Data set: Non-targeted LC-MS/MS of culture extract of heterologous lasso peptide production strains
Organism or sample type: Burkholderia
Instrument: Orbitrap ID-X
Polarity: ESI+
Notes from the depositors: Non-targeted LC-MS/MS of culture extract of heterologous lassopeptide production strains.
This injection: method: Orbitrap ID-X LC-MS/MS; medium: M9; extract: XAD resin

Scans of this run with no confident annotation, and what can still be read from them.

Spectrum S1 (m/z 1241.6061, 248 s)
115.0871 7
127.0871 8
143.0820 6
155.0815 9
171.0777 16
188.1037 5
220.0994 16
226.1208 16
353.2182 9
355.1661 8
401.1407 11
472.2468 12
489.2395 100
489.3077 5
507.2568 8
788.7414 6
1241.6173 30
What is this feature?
Low-mass fragments fit 155.0815 C7H11N2O2+, 143.0820 C6H11N2O2+, 127.0871 C6H11N2O+, 115.0871 C5H11N2O+.

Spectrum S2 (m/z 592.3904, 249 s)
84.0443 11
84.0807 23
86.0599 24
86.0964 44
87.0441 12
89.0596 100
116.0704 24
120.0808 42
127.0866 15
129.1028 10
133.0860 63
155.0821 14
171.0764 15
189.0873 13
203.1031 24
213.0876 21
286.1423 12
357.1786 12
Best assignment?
Low-mass fragments fit 171.0764 C7H11N2O3+, 155.0821 C7H11N2O2+, 129.1028 C6H13N2O+, 127.0866 C6H11N2O+, 120.0808 C8H10N+, 116.0704 C5H10NO2+, 89.0596 C4H9O2+, 87.0441 C4H7O2+, 86.0964 C5H12N+, 86.0599 C4H8NO+, 84.0807 C5H10N+, 84.0443 C4H6NO+.

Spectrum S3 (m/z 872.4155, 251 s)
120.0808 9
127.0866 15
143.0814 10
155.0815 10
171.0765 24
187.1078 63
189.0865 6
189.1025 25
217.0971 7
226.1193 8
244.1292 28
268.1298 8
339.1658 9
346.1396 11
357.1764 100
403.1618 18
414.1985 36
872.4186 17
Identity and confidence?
Low-mass fragments fit 171.0765 C7H11N2O3+, 155.0815 C7H11N2O2+, 143.0814 C6H11N2O2+, 127.0866 C6H11N2O+, 120.0808 C8H10N+.

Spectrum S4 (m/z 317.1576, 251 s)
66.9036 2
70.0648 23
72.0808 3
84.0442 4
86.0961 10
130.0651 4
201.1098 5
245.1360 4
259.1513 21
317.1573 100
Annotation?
Low-mass fragments fit 130.0651 C9H8N+, 86.0961 C5H12N+, 84.0442 C4H6NO+, 72.0808 C4H10N+, 70.0648 C4H8N+.

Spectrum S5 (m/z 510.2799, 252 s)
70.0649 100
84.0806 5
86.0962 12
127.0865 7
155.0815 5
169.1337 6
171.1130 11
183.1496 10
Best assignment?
Low-mass fragments fit 171.1130 C8H15N2O2+, 169.1337 C9H17N2O+, 155.0815 C7H11N2O2+, 127.0865 C6H11N2O+, 86.0962 C5H12N+, 70.0649 C4H8N+.

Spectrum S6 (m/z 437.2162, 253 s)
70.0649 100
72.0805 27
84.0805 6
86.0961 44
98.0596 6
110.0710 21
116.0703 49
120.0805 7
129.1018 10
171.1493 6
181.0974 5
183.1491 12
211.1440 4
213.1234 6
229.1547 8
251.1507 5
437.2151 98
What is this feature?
Low-mass fragments fit 171.1493 C9H19N2O+, 129.1018 C6H13N2O+, 120.0805 C8H10N+, 116.0703 C5H10NO2+, 110.0710 C5H8N3+, 98.0596 C5H8NO+, 86.0961 C5H12N+, 84.0805 C5H10N+, 72.0805 C4H10N+, 70.0649 C4H8N+.

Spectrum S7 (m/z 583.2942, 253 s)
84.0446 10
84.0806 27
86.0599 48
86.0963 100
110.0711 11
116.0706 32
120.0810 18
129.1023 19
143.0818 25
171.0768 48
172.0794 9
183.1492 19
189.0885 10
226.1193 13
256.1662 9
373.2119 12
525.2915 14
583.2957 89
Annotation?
Low-mass fragments fit 171.0768 C7H11N2O3+, 143.0818 C6H11N2O2+, 129.1023 C6H13N2O+, 120.0810 C8H10N+, 116.0706 C5H10NO2+, 110.0711 C5H8N3+, 86.0963 C5H12N+, 86.0599 C4H8NO+, 84.0806 C5H10N+, 84.0446 C4H6NO+. Tentative formulas, best first: C22H43N6O12+ 0.24.

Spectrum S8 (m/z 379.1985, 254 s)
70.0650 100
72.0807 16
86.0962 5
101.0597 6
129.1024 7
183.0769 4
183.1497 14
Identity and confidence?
Tentative composition C18H27N4O5+. This ion alone may not settle the call. (p = 0.58).
Peak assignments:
70.0650 = C4H8N+
72.0807 = C4H10N+
86.0962 = C5H12N+
101.0597 = C5H9O2+
129.1024 = C6H13N2O+
183.0769 = C8H11N2O3+ loss of C10H16N2O2
183.1497 = C10H19N2O+ loss of C8H8N2O4

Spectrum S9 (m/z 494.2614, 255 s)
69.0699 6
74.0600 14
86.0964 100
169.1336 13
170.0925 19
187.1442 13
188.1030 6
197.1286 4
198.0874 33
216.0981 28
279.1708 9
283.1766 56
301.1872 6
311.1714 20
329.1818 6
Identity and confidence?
Tentative composition C23H36N5O7+. This ion alone may not settle the call. (p = 0.67).
Peak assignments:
69.0699 = C5H9+
74.0600 = C3H8NO+
86.0964 = C5H12N+
169.1336 = C9H17N2O+
170.0925 = C7H12N3O2+
187.1442 = C9H19N2O2+
188.1030 = C7H14N3O3+
197.1286 = C10H17N2O2+
198.0874 = C8H12N3O3+
216.0981 = C8H14N3O4+
279.1708 = C15H23N2O3+
283.1766 = C13H23N4O3+
301.1872 = C13H25N4O4+ loss of C10H11NO3
311.1714 = C14H23N4O4+ loss of C9H13NO3
329.1818 = C14H25N4O5+ loss of C9H11NO2

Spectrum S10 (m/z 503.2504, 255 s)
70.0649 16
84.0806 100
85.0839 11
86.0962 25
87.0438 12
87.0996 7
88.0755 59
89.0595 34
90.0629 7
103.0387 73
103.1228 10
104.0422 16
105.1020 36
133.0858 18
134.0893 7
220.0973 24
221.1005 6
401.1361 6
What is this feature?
C25H35N4O7+; most likely C25H34N4O7 as [M+H]+. No structure assigned. Class: Benzene and substituted derivatives. This scan alone may not settle the call. (p = 0.92).
Possible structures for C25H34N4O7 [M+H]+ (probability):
NCCCCCNC(=O)C(CCCCNC(=O)c1cccc(O)c1O)NC(=O)c1cccc(O)c1O (in silico), p=11%
CNCCCCNC(=O)C(CCCCNC(=O)c1cccc(O)c1O)NC(=O)c1cccc(O)c1O (in silico), p=7%
something else, p=82%
Peak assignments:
70.0649 = C4H8N+
84.0806 = C5H10N+
86.0962 = C5H12N+
87.0438 = C4H7O2+
88.0755 = C4H10NO+
103.0387 = C4H7O3+
103.1228 = C5H15N2+
105.1020 = C4H13N2O+
220.0973 = C12H14NO3+

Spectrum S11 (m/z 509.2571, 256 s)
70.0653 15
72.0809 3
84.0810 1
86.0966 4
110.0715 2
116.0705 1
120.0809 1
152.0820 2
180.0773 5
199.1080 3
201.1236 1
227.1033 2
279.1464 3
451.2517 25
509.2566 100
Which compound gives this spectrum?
Low-mass fragments fit 152.0820 C7H10N3O+, 120.0809 C8H10N+, 116.0705 C5H10NO2+, 110.0715 C5H8N3+, 86.0966 C5H12N+, 84.0810 C5H10N+, 72.0809 C4H10N+, 70.0653 C4H8N+. Tentative formulas, best first: C19H37N6O10+ 0.19.

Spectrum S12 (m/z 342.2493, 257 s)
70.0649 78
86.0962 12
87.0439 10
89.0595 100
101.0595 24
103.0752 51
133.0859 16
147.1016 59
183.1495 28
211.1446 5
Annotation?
Tentative composition C15H36NO7+. The call may need more than this one scan. (p = 0.58).
Peak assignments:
87.0439 = C4H7O2+
89.0595 = C4H9O2+
101.0595 = C5H9O2+
103.0752 = C5H11O2+
147.1016 = C7H15O3+ loss of C8H21NO4

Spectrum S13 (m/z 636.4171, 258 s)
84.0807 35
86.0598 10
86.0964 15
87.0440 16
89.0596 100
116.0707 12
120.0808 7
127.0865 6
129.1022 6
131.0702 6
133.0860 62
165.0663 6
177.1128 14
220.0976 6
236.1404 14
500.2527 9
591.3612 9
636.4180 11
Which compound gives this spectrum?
Tentative composition C28H62NO14+. (p = 0.60).
Peak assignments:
87.0440 = C4H7O2+
89.0596 = C4H9O2+
131.0702 = C6H11O3+
220.0976 = C12H14NO3+
236.1404 = C14H20O3+•
636.4180 = precursor

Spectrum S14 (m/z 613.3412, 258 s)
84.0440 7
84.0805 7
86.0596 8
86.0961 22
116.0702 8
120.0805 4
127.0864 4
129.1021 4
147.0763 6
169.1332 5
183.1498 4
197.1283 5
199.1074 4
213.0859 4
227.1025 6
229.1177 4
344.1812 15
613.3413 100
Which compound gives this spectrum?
Low-mass fragments fit 169.1332 C9H17N2O+, 147.0763 C5H11N2O3+, 129.1021 C6H13N2O+, 127.0864 C6H11N2O+, 120.0805 C8H10N+, 116.0702 C5H10NO2+, 86.0961 C5H12N+, 86.0596 C4H8NO+, 84.0805 C5H10N+, 84.0440 C4H6NO+.

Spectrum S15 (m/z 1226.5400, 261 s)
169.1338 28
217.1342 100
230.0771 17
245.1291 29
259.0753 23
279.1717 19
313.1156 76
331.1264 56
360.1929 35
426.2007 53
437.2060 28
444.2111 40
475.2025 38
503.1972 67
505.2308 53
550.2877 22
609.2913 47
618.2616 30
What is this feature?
Low-mass fragments fit 169.1338 C9H17N2O+.
